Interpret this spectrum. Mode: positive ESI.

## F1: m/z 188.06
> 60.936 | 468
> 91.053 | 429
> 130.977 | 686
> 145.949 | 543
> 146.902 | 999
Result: Reads as inorganic or metal-containing ion. This scan alone may not settle the call. Estimated probability 0.78. Retention 1031 s.

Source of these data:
Sample origin: Mus musculus
Acquired on: ABI Sciex 5600 TripleTOF
Sample metadata: genotype: Ahr knockout (Ahr-/-); treatment: none (chow diet); material: serum
Study: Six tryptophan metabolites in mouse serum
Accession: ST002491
